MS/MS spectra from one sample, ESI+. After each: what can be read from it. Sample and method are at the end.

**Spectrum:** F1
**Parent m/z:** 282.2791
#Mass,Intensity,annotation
282.279,1.00,C18H36NO+ precursor
265.254,0.11,C18H33O+ (NH3 lost)
247.241,0.07,C18H31+ (H2O + NH3 lost)
97.101,0.06,C7H13+
83.085,0.05,C6H11+
114.091,0.04,C6H12NO+
95.085,0.03,C7H11+
111.116,0.03,C8H15+
121.100,0.02,C9H13+
100.076,0.02,C5H10NO+
128.107,0.02,C7H14NO+
266.256,0.02,
149.132,0.02,C11H17+
81.070,0.02,C6H9+
135.117,0.02,C10H15+
184.169,0.02,C11H22NO+ (C7H14 lost)
123.116,0.02,C9H15+
142.122,0.02,C8H16NO+
111.080,0.02,C7H11O+
170.153,0.02,C10H20NO+
125.096,0.01,C8H13O+
86.060,0.01,C4H8NO+
248.244,0.01,
212.198,0.01,
125.132,0.01,C9H17+
151.150,0.01,
97.065,0.01,C6H9O+
107.085,0.01,C8H11+
Assignment: Tentatively the lipid FA 18:1 amide (C18H35NO, [M+H]+). Estimated probability 0.56. tR 563 s.

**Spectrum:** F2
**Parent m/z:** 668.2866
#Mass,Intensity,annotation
668.288,1.00,C39H42NO9+ precursor
288.086,0.16,C15H14NO5+
354.140,0.12,
273.064,0.08,
381.210,0.05,
355.134,0.04,C24H19O3+
231.064,0.04,C13H11O4+
324.090,0.04,
339.161,0.03,
382.214,0.03,C27H28NO+
287.082,0.03,
322.113,0.03,C12H20NO9+
313.143,0.03,C19H21O4+
300.085,0.02,C16H14NO5+
340.118,0.02,C19H18NO5+
325.142,0.02,C20H21O4+
365.173,0.02,C23H25O4+
286.072,0.02,C15H12NO5+
257.082,0.02,
289.091,0.02,
290.154,0.02,C20H20NO+
324.119,0.02,
584.185,0.02,C33H30NO9+ (C6H12 lost)
339.112,0.02,
312.089,0.02,
311.140,0.01,C23H19O+
310.106,0.01,C18H16NO4+
329.038,0.01,
Assignment: Likely formula C39H41NO9 ([M+H]+, ion C39H42NO9+). Class: Quinolines and derivatives. This scan alone may not settle the call. Estimated probability 0.85. tR 578 s.
Possible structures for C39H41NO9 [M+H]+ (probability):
  C=CC(C)(C)c1cc2c(O)c3c(c(C(C)(C)C=C)c2oc1=O)OC(C)(C)CC3c1c(OC)cc(O)c2c(=O)c3ccc(O)c(OC)c3[nH]c12 0.15
  none of these 0.85

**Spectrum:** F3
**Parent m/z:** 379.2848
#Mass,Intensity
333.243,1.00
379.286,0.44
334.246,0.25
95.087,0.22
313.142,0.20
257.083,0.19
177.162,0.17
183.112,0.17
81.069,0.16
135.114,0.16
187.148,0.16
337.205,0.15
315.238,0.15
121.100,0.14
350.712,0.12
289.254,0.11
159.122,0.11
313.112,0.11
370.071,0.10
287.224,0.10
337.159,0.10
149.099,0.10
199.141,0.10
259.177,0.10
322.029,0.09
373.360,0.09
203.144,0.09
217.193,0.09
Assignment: Tentative composition C23H39O4+. tR 573 s.

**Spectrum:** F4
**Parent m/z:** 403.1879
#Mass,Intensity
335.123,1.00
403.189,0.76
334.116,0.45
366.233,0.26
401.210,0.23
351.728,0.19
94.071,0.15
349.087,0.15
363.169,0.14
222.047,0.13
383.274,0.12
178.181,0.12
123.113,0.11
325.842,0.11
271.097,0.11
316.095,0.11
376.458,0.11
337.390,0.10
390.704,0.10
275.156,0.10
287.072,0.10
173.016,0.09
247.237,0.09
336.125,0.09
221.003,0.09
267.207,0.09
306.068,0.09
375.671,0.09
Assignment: Tentative composition C24H28NaO4+. This scan alone may not settle the call. tR 563 s.

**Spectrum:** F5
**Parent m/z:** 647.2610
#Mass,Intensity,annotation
647.258,1.00,C38H40NaO8+ precursor
254.116,0.80,
403.188,0.78,
402.182,0.27,
105.033,0.26,C7H5O+
404.194,0.23,
255.121,0.21,
396.259,0.12,
578.198,0.12,
338.101,0.10,
645.268,0.10,
387.155,0.07,
254.059,0.07,
166.049,0.06,
176.040,0.06,
398.845,0.06,
579.200,0.06,
252.071,0.06,
580.757,0.06,
340.126,0.05,
109.072,0.05,
486.236,0.05,
269.070,0.05,
391.034,0.05,
89.064,0.05,
329.883,0.05,
387.889,0.05,
388.170,0.05,
Assignment: Likely formula C38H40O8 ([M+Na]+, ion C38H40NaO8+). Class: Coumarins and derivatives. This scan alone may not settle the call. Estimated probability 0.89. tR 576 s.
Possible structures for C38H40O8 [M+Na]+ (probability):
  C=CC(C)(C)c1cc2c(OC3c4c(ccc5ccc(=O)oc45)OC(C)(C)C3O)c3c(c(C(C)(C)C=C)c2oc1=O)OC(C)(C)C=C3 0.24
  none of these 0.76

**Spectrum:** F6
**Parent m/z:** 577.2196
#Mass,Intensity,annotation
577.220,1.00,C34H34NaO7+ precursor
265.083,0.25,
335.125,0.21,
266.080,0.06,
574.211,0.04,
574.708,0.04,
336.127,0.03,
453.167,0.03,
427.149,0.03,C25H24NaO5+
381.204,0.03,
382.208,0.03,
313.141,0.03,
283.095,0.03,
575.328,0.02,
382.186,0.02,
306.099,0.02,
218.980,0.02,
533.249,0.02,
416.140,0.02,
453.664,0.02,
315.108,0.02,
437.847,0.02,
354.129,0.02,
555.164,0.02,
257.076,0.02,C13H14NaO4+
574.339,0.02,
147.151,0.01,
158.994,0.01,
Assignment: Likely formula C34H34O7 ([M+Na]+, ion C34H34NaO7+). Class: Coumarins and derivatives. This scan alone may not settle the call. Estimated probability 0.92. tR 575 s.
Possible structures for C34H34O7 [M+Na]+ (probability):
  C=CC(C)(C)c1c2c3c(c4ccc(=O)oc14)OC(C)(C=Cc1c(OC)ccc4ccc(=O)oc14)CC3CC(C)(C)O2 0.11
  C=CC(C)(C)c1c2c3c(c4ccc(=O)oc14)OC(C)(C=Cc1cc4ccc(=O)oc4cc1OC)CC3CC(C)(C)O2 (in silico) 0.06
  none of these 0.83

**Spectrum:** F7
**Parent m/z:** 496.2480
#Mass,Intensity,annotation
313.142,1.00,C19H21O4+
496.248,0.25,C32H34NO4+ precursor
257.083,0.20,
184.112,0.19,C13H14N+
314.145,0.16,
271.097,0.14,C16H15O4+
440.189,0.08,
215.035,0.05,C12H7O4+
203.037,0.05,
259.096,0.05,C15H15O4+
229.061,0.04,
243.100,0.04,
224.148,0.04,
168.078,0.04,
229.087,0.04,
243.066,0.03,
217.048,0.03,
239.069,0.03,
185.113,0.03,
194.096,0.03,
230.059,0.03,
270.123,0.03,
448.963,0.02,
174.068,0.02,
285.112,0.02,
295.130,0.02,
182.100,0.02,
269.081,0.02,
Assignment: Tentative composition C32H34NO4+. Estimated probability 0.77. tR 572 s.

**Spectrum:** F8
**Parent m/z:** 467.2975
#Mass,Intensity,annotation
467.298,1.00,C24H44NaO7+ precursor
227.089,0.12,
241.217,0.09,C15H29O2+
415.106,0.05,
250.159,0.03,
242.213,0.02,
265.264,0.01,
251.161,0.01,
295.134,0.01,
131.004,0.01,
452.085,0.01,
331.214,0.01,C17H31O6+
355.308,0.01,
114.023,0.01,
183.176,0.01,
268.126,0.01,
121.105,0.01,
156.888,0.01,
228.090,0.01,
412.147,0.01,
444.238,0.01,
349.225,0.01,
433.106,0.01,
458.695,0.01,
465.180,0.01,
137.132,0.01,C10H17+
266.126,0.01,
267.120,0.01,C12H20NaO5+
Assignment: Tentative composition C24H44NaO7+. Another ion of the same compound would help confirm this. Estimated probability 0.77. tR 561 s.

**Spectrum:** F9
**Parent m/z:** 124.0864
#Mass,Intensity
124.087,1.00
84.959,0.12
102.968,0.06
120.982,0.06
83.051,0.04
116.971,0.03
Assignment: Tentative composition C6H10N3+. tR 574 s.

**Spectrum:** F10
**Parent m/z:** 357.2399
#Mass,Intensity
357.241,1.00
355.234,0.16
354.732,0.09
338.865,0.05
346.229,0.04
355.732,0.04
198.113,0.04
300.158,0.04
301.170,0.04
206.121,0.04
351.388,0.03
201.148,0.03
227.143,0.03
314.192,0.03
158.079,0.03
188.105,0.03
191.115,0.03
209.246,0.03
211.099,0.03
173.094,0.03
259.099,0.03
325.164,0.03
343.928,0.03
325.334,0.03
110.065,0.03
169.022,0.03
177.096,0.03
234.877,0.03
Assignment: Composition C21H34NaO3+; not identified further. Another ion of the same compound would help confirm this. tR 583 s.

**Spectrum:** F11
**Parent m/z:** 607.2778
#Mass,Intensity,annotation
338.101,1.00,C19H16NO5+
607.285,0.83,C37H39N2O6+ precursor
589.270,0.43,C37H37N2O5+ (H2O lost)
310.107,0.40,C18H16NO4+
590.270,0.31,
605.268,0.16,
252.177,0.15,
339.106,0.15,
311.109,0.11,
340.112,0.10,C26H14N+
241.217,0.07,
308.058,0.07,
250.156,0.07,
296.264,0.06,
333.232,0.06,C23H29N2+
390.135,0.06,C23H20NO5+
587.260,0.06,
227.047,0.06,
243.073,0.06,
575.231,0.06,
391.138,0.06,
393.058,0.06,
506.220,0.06,
585.533,0.06,
273.322,0.05,
431.266,0.05,
392.134,0.05,
588.271,0.05,
Assignment: Tentative composition C37H39N2O6+. Estimated probability 0.74. tR 571 s.

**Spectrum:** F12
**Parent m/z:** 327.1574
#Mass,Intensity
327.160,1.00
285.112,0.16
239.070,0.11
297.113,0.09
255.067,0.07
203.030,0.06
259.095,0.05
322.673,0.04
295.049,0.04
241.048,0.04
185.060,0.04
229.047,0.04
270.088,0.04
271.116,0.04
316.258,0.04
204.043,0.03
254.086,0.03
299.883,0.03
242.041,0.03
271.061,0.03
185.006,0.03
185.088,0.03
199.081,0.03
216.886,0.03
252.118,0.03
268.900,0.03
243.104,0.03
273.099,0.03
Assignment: Tentative composition C20H23O4+. This scan alone may not settle the call. tR 587 s.

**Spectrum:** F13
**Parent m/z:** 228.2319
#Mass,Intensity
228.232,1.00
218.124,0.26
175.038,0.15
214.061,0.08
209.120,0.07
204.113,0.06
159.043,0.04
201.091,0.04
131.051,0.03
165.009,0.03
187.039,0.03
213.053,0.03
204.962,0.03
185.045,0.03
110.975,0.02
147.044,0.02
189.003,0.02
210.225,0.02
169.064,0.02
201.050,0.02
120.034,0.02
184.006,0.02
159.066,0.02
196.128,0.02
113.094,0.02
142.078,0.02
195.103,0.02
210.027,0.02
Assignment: Tentative composition C14H30NO+. This scan alone may not settle the call. tR 571 s.

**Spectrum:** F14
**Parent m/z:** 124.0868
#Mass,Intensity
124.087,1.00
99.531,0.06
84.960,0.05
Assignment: Composition C6H10N3+; not identified further. This scan alone may not settle the call. tR 573 s.

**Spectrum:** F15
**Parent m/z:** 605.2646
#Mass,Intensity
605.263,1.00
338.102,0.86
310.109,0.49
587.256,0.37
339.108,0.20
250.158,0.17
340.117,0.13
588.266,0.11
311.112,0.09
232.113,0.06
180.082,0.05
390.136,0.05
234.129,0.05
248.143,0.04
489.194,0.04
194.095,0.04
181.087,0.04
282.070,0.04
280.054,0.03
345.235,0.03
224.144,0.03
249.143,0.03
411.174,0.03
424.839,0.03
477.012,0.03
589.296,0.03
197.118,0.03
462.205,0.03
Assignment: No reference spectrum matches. Formula candidates: C37H37N2O6+ (score 0.28, explains 97%). Neutral losses: H2O to 587.256. tR 577 s.

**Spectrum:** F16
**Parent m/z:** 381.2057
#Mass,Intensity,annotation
313.143,1.00,C19H21O4+ (C5H8 lost)
257.080,0.58,C15H13O4+
314.148,0.13,
381.204,0.11,C24H29O4+ precursor
258.082,0.10,
215.033,0.09,C12H7O4+
215.069,0.07,C13H11O3+
187.040,0.04,C11H7O3+
271.091,0.04,
239.070,0.04,
216.078,0.03,
297.118,0.03,
269.080,0.03,
323.107,0.02,
245.083,0.02,
315.149,0.02,
201.096,0.02,
211.075,0.02,
229.044,0.02,
379.280,0.02,
Assignment: Likely formula C24H28O4 ([M+H]+, ion C24H29O4+). Estimated probability 0.84. tR 565 s.
Possible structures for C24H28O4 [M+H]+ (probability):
  Ponfolin, C=CC(C)(C)Oc1c2c(c(C(C)(C)C=C)c3oc(=O)ccc13)OC(C)(C)C=C2 0.48
  Clausarin, C=CC(C)(C)c1cc2c(O)c3c(c(C(C)(C)C=C)c2oc1=O)OC(C)(C)C=C3 0.06
  none of these 0.46

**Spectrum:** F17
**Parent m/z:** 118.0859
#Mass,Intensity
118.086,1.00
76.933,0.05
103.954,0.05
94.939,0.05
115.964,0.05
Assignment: Composition C5H12NO2+; not identified further. This scan alone may not settle the call. tR 579 s.

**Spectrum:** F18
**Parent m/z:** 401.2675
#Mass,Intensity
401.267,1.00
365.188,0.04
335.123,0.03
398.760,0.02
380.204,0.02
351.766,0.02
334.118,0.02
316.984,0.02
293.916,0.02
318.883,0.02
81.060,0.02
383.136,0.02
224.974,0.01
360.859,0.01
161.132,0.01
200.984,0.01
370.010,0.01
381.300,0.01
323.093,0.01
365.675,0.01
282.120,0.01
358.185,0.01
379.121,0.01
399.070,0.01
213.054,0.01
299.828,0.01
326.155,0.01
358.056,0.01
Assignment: Composition C23H38NaO4+; not identified further. Another ion of the same compound would help confirm this. tR 570 s.

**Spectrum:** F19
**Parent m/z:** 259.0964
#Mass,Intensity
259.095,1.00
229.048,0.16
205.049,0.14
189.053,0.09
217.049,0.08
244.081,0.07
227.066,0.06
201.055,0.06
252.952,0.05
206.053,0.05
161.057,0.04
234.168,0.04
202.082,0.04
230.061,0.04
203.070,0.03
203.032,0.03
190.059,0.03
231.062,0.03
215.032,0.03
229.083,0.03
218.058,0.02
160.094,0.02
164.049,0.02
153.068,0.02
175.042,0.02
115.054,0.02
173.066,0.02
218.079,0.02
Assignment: Likely formula C15H14O4 ([M+H]+, ion C15H15O4+). tR 583 s.

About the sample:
Sample origin: Citrus sinensis
MS platform: maXis 4G
Preparation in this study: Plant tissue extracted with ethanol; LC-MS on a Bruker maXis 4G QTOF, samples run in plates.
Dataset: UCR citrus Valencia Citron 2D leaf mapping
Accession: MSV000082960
